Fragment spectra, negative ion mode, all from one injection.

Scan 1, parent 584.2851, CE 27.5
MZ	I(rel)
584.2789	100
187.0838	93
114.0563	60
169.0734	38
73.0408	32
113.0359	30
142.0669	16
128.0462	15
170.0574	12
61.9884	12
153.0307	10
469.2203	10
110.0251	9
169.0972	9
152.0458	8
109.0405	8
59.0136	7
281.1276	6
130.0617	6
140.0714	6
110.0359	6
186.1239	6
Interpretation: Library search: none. No formula scored well. Small ions: 170.0574 C6H8N3O3-, 169.0734 C6H9N4O2-, 153.0307 C6H5N2O3-, 142.0669 C10H8N-, 114.0563 C5H8NO2-, 113.0359 C4H5N2O2-, 110.0359 C4H4N3O-, 110.0251 C5H4NO2-, 109.0405 C5H5N2O-, 73.0408 C2H5N2O-, 59.0136 C2H3O2-.

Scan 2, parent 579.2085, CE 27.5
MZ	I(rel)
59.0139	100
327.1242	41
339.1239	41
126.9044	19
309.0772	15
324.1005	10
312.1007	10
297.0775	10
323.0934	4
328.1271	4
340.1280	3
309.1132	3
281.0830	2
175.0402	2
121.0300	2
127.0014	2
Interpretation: Likely Dehydrodiconiferyl alcohol 4-O-beta-D-glucopyranoside, COc1cc(C2Oc3c(OC)cc(C=CCO)cc3C2CO)ccc1OC1OC(CO)C(O)C(O)C1O or a close isomer (C26H32O11, [M+CH3COO]-). Class: 2-arylbenzofuran flavonoids.
Structure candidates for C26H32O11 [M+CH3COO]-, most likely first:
- Dehydrodiconiferyl alcohol 4-O-beta-D-glucopyranoside, COc1cc(C2Oc3c(OC)cc(C=CCO)cc3C2CO)ccc1OC1OC(CO)C(O)C(O)C1O 0.36
- COc1cc(C2Oc3c(OC)cc(C=CCO)cc3C2COC2OC(CO)C(O)C(O)C2O)ccc1O 0.10
- COc1cc(C2Oc3c(OC)cc(C=CCOC4OC(CO)C(O)C(O)C4O)cc3C2CO)ccc1O 0.10
- COc1cc(C2Oc3c(OC)cc(C4(O)CC4)cc3C2CO)ccc1OC1OC(CO)C(O)C(O)C1O 0.04
- not listed 0.40
Peaks:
- m/z 339.1239 C20H19O5-
- m/z 327.1242 C19H19O5-
- m/z 324.1005 C19H16O5-•
- m/z 309.0772 C18H13O5-
- m/z 297.0775 C17H13O5-
- m/z 59.0139 C2H3O2-

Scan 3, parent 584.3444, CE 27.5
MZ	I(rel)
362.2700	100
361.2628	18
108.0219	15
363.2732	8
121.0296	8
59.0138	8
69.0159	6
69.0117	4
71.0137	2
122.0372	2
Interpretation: Likely formula C28H47NO8 ([M+CH3COO]-, ion C30H50NO10-).
Peaks:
- m/z 362.2700 C22H36NO3-
- m/z 361.2628 C22H35NO3-•
- m/z 121.0296 C7H5O2-
- m/z 108.0219 C6H4O2-•
- m/z 59.0138 C2H3O2-

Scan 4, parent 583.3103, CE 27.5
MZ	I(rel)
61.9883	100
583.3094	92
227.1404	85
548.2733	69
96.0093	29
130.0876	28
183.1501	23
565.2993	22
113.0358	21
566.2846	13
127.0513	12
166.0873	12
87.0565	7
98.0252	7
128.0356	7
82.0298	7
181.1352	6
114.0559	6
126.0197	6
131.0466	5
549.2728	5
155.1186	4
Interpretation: Ion formula probably C26H43N6O9-.
Peaks:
- m/z 583.3094 C26H43N6O9- precursor
- m/z 566.2846 C26H40N5O9- (loss of NH3)
- m/z 565.2993 C26H41N6O8- (loss of H2O)
- m/z 548.2733 C26H38N5O8- (loss of H2O + NH3)
- m/z 227.1404 C11H19N2O3-
- m/z 183.1501 C10H19N2O-
- m/z 181.1352 C10H17N2O-
- m/z 166.0873 C9H12NO2-
- m/z 155.1186 C8H15N2O-
- m/z 131.0466 C4H7N2O3-
- m/z 130.0876 C6H12NO2-
- m/z 128.0356 C5H6NO3-
- m/z 127.0513 C5H7N2O2-
- m/z 126.0197 C5H4NO3-
- m/z 114.0559 C5H8NO2-
- m/z 113.0358 C4H5N2O2-
- m/z 98.0252 C4H4NO2-
- m/z 96.0093 C4H2NO2-
- m/z 87.0565 C3H7N2O-
- m/z 82.0298 C4H4NO-

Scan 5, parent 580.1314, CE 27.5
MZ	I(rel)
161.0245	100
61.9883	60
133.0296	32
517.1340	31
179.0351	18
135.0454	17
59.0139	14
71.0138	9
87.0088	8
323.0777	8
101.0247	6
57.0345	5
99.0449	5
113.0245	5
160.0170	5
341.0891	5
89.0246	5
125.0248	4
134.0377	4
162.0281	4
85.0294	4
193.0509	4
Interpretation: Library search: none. No formula scored well. Small ions: 101.0247 C4H5O3-, 99.0449 C5H7O2-, 87.0088 C3H3O3-, 71.0138 C3H3O2-, 59.0139 C2H3O2-, 57.0345 C3H5O-.

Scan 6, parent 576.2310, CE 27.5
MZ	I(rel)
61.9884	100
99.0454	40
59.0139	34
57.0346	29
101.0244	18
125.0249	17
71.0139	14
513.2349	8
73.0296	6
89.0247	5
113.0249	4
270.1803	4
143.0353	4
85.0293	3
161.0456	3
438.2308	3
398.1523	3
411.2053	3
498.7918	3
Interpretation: Ion formula probably C25H38NO14-.
Peaks:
- m/z 125.0249 C6H5O3-
- m/z 113.0249 C5H5O3-
- m/z 101.0244 C4H5O3-
- m/z 99.0454 C5H7O2-
- m/z 89.0247 C3H5O3-
- m/z 73.0296 C3H5O2-
- m/z 71.0139 C3H3O2-
- m/z 59.0139 C2H3O2-
- m/z 57.0346 C3H5O-

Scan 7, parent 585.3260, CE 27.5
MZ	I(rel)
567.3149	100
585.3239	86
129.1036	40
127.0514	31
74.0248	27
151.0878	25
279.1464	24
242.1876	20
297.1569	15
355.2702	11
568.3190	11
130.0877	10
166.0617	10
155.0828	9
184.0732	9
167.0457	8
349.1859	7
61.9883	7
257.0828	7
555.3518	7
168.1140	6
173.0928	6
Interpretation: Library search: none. Tentative formulas, best first: C26H45N6O9-, score 0.61. Top candidate: [M-H]- of C26H46N6O9. Assuming C26H45N6O9-: assigned ions: 567.3149 C26H43N6O8-, 257.0828 C15H13O4-, 242.1876 C12H24N3O2-, 184.0732 C7H10N3O3-, 173.0928 C7H13N2O3-, 168.1140 C8H14N3O-, 166.0617 C7H8N3O2-, 155.0828 C7H11N2O2-, 151.0878 C8H11N2O-, 130.0877 C6H12NO2-, 129.1036 C6H13N2O-, 127.0514 C5H7N2O2-, 74.0248 C2H4NO2-.

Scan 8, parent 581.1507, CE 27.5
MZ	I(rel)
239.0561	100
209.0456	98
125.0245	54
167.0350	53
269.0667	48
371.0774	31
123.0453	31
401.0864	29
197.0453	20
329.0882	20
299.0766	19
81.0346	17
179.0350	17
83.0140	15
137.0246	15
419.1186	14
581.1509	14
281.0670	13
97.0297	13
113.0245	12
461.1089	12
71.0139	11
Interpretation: Likely O=C1CC(c2ccc(O)c(O)c2)Oc2c1c(OC1OC(CO)C(O)C(O)C1O)cc(O)c2C1OCC(O)C(O)C1O or a close isomer (C26H30O15, [M-H]-).
Peaks:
- m/z 581.1509 C26H29O15- precursor
- m/z 461.1089 C22H21O11-
- m/z 371.0774 C19H15O8-
- m/z 329.0882 C14H17O9-
- m/z 281.0670 C13H13O7-
- m/z 269.0667 C12H13O7-
- m/z 239.0561 C11H11O6-
- m/z 209.0456 C10H9O5-
- m/z 197.0453 C9H9O5-
- m/z 179.0350 C9H7O4-
- m/z 167.0350 C8H7O4-
- m/z 137.0246 C7H5O3-
- m/z 125.0245 C6H5O3-
- m/z 123.0453 C7H7O2-
- m/z 113.0245 C5H5O3-
- m/z 97.0297 C5H5O2-
- m/z 83.0140 C4H3O2-
- m/z 81.0346 C5H5O-
- m/z 71.0139 C3H3O2-

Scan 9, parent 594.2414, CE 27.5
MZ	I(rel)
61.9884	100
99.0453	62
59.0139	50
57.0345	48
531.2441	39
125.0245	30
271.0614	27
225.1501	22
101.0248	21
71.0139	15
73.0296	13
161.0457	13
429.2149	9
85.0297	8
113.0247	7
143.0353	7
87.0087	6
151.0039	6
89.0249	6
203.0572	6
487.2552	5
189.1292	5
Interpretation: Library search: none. Tentative formulas, best first: C25H40NO15-, score 0.82. Assuming C25H40NO15-: peaks explained: 487.2552 C24H39O10-, 429.2149 C21H33O9-, 271.0614 C15H11O5-, 225.1501 C13H21O3-, 203.0572 C8H11O6-, 189.1292 C13H17O-, 161.0457 C6H9O5-, 143.0353 C6H7O4-, 125.0245 C6H5O3-, 113.0247 C5H5O3-, 101.0248 C4H5O3-, 99.0453 C5H7O2-, 89.0249 C3H5O3-, 87.0087 C3H3O3-, 85.0297 C4H5O2-, 73.0296 C3H5O2-, 71.0139 C3H3O2-, 59.0139 C2H3O2-, 57.0345 C3H5O-.

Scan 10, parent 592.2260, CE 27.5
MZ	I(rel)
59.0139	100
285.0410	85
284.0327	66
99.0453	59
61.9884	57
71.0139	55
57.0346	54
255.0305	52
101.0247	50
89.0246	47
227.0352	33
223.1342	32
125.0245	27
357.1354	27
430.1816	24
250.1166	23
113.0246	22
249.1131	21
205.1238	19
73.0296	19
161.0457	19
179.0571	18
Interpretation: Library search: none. No formula scored well. Small ions: 161.0457 C6H9O5-, 125.0245 C6H5O3-, 113.0246 C5H5O3-, 101.0247 C4H5O3-, 99.0453 C5H7O2-, 89.0246 C3H5O3-, 73.0296 C3H5O2-, 71.0139 C3H3O2-, 59.0139 C2H3O2-, 57.0346 C3H5O-.

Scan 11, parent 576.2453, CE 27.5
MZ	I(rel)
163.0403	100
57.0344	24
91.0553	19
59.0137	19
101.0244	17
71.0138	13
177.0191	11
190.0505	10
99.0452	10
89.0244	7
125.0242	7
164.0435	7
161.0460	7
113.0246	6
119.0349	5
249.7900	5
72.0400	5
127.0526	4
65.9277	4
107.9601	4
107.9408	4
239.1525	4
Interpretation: Ion formula probably C29H38NO11-.
Peaks:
- m/z 190.0505 C10H8NO3-
- m/z 177.0191 C9H5O4-
- m/z 163.0403 C9H7O3-
- m/z 161.0460 C6H9O5-
- m/z 125.0242 C6H5O3-
- m/z 119.0349 C4H7O4-
- m/z 113.0246 C5H5O3-
- m/z 101.0244 C4H5O3-
- m/z 99.0452 C5H7O2-
- m/z 91.0553 C7H7-
- m/z 89.0244 C3H5O3-
- m/z 71.0138 C3H3O2-
- m/z 59.0137 C2H3O2-
- m/z 57.0344 C3H5O-

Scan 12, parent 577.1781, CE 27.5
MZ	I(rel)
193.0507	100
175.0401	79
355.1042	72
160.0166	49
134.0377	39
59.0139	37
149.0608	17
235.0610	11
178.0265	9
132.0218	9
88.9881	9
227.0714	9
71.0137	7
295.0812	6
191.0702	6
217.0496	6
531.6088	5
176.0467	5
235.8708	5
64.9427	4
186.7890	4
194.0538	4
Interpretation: Likely formula C22H30O14 ([M+CH3COO]-, ion C24H33O16-). Class: Cinnamic acids and derivatives.
Structure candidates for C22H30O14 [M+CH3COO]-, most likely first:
- Arillatose B, COc1cc(C=CC(=O)OCC2OC(OC3(CO)OC(CO)C(O)C3O)C(O)C(O)C2O)ccc1O 0.15
- not listed 0.85
Peaks:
- m/z 355.1042 C16H19O9-
- m/z 235.0610 C12H11O5-
- m/z 227.0714 C14H11O3-
- m/z 193.0507 C10H9O4-
- m/z 175.0401 C10H7O3-
- m/z 149.0608 C9H9O2-
- m/z 134.0377 C8H6O2-•
- m/z 88.9881 C2HO4-
- m/z 71.0137 C3H3O2-
- m/z 59.0139 C2H3O2-

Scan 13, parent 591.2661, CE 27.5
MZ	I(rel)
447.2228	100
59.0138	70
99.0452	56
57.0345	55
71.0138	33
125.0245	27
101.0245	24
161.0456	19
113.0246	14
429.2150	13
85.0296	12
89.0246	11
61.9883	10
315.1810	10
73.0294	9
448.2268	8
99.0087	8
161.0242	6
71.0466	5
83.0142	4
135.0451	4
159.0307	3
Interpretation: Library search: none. No formula scored well. Losses from the precursor: C6H10O5 to 429.2150. Small ions: 125.0245 C6H5O3-, 113.0246 C5H5O3-, 101.0245 C4H5O3-, 99.0452 C5H7O2-, 99.0087 C4H3O3-, 89.0246 C3H5O3-, 85.0296 C4H5O2-, 73.0294 C3H5O2-, 71.0138 C3H3O2-, 59.0138 C2H3O2-, 57.0345 C3H5O-.

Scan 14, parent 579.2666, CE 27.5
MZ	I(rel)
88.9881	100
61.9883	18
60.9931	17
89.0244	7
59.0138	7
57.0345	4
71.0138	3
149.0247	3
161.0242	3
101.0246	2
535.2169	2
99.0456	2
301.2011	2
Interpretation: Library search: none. No formula scored well. Small ions: 89.0244 C3H5O3-, 59.0138 C2H3O2-.

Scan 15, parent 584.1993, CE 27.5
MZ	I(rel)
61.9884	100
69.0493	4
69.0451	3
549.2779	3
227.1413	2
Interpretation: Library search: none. Tentative formulas, best first: C26H34NO14-, score 0.60.

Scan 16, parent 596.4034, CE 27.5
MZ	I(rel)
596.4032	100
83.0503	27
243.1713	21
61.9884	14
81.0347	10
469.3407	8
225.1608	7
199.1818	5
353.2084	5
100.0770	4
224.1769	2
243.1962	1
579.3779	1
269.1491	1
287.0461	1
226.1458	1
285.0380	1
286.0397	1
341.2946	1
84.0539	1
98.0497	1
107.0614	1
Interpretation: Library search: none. No formula scored well. Small ions: 100.0770 C5H10NO-, 83.0503 C5H7O-, 81.0347 C5H5O-.

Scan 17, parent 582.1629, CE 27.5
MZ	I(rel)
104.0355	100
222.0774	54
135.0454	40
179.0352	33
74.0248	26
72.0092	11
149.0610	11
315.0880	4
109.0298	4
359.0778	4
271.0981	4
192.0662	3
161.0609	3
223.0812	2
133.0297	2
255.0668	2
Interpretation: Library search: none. Tentative formulas, best first: C29H28NO12-, score 0.52. Top candidate: [M-H]- of C29H29NO12. Assuming C29H28NO12-: fragments: 315.0880 C17H15O6-, 222.0774 C11H12NO4-, 179.0352 C9H7O4-, 149.0610 C9H9O2-, 135.0454 C8H7O2-, 104.0355 C3H6NO3-, 74.0248 C2H4NO2-, 72.0092 C2H2NO2-.

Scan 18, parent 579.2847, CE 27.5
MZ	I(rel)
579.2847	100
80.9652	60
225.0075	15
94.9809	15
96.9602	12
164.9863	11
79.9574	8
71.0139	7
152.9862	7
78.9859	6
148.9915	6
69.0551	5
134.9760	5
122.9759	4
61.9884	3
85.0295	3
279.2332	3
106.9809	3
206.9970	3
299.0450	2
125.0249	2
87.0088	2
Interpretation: Probably SQMG 18:2, C27H48O11S, as [M-H]-.
Peaks:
- m/z 579.2847 C27H47O11S- precursor
- m/z 299.0450 C9H15O9S-
- m/z 279.2332 C18H31O2-
- m/z 225.0075 C6H9O7S-
- m/z 206.9970 C6H7O6S-
- m/z 164.9863 C4H5O5S-
- m/z 152.9862 C3H5O5S-
- m/z 148.9915 C4H5O4S-
- m/z 134.9760 C3H3O4S-
- m/z 122.9759 C2H3O4S-
- m/z 106.9809 C2H3O3S-
- m/z 96.9602 HO4S-
- m/z 94.9809 CH3O3S-
- m/z 85.0295 C4H5O2-
- m/z 80.9652 HO3S-
- m/z 78.9859 CH3O2S-
- m/z 71.0139 C3H3O2-

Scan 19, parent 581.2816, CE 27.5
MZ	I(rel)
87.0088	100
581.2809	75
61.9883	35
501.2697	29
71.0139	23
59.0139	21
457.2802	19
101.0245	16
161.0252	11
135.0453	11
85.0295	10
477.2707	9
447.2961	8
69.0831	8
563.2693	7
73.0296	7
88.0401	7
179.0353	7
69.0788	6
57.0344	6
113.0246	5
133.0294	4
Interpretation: Ion formula probably C26H45O14-.
Peaks:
- m/z 581.2809 C26H45O14- precursor
- m/z 477.2707 C23H41O10-
- m/z 457.2802 C24H41O8-
- m/z 447.2961 C23H43O8-
- m/z 179.0353 C9H7O4-
- m/z 161.0252 C9H5O3-
- m/z 135.0453 C8H7O2-
- m/z 133.0294 C8H5O2-
- m/z 113.0246 C5H5O3-
- m/z 101.0245 C4H5O3-
- m/z 87.0088 C3H3O3-
- m/z 85.0295 C4H5O2-
- m/z 73.0296 C3H5O2-
- m/z 71.0139 C3H3O2-
- m/z 59.0139 C2H3O2-
- m/z 57.0344 C3H5O-

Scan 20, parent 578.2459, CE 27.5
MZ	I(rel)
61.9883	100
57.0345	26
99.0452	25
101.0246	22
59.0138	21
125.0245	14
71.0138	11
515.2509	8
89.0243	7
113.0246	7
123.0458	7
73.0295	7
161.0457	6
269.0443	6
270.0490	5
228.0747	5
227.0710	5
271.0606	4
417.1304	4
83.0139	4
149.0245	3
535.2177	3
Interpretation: Ion formula probably C25H40NO14-.
Peaks:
- m/z 227.0710 C14H11O3-
- m/z 161.0457 C6H9O5-
- m/z 125.0245 C6H5O3-
- m/z 123.0458 C7H7O2-
- m/z 113.0246 C5H5O3-
- m/z 101.0246 C4H5O3-
- m/z 99.0452 C5H7O2-
- m/z 89.0243 C3H5O3-
- m/z 73.0295 C3H5O2-
- m/z 71.0138 C3H3O2-
- m/z 59.0138 C2H3O2-
- m/z 57.0345 C3H5O-

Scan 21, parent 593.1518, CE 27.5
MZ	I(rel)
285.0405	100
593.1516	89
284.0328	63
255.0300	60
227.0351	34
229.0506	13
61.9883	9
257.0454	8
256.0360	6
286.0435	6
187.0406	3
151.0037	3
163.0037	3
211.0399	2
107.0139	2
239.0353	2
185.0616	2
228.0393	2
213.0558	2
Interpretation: Tentatively kaempferol-3-O-rutinoside, CC1OC(OCC2OC(Oc3c(-c4ccc(O)cc4)oc4cc(O)cc(O)c4c3=O)C(O)C(O)C2O)C(O)C(O)C1O or a related isomer (C27H30O15, [M-H]-).
Structure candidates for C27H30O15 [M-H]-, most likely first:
- kaempferol-3-O-rutinoside, CC1OC(OCC2OC(Oc3c(-c4ccc(O)cc4)oc4cc(O)cc(O)c4c3=O)C(O)C(O)C2O)C(O)C(O)C1O 0.67
- Kaempferol-3-O-glucoside-3''-rhamnoside, CC1OC(OC2C(O)C(CO)OC(Oc3c(-c4ccc(O)cc4)oc4cc(O)cc(O)c4c3=O)C2O)C(O)C(O)C1O 0.03
- Kaempferol-7-O-neohesperidoside, CC1OC(OC2C(Oc3c(-c4ccc(O)cc4)oc4cc(O)cc(O)c4c3=O)OC(CO)C(O)C2O)C(O)C(O)C1O 0.03
- not listed 0.27
Peaks:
- m/z 593.1516 C27H29O15- precursor
- m/z 285.0405 C15H9O6-
- m/z 284.0328 C15H8O6-•
- m/z 257.0454 C14H9O5-
- m/z 229.0506 C13H9O4-
- m/z 227.0351 C13H7O4-

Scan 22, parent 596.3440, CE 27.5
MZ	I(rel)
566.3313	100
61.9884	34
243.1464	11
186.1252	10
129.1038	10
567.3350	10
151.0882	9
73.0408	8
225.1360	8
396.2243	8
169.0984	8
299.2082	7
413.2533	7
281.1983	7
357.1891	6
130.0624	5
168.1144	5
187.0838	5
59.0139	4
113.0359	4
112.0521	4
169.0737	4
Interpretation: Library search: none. No formula scored well. Small ions: 169.0984 C8H13N2O2-, 168.1144 C8H14N3O-, 151.0882 C8H11N2O-, 129.1038 C6H13N2O-, 73.0408 C2H5N2O-.
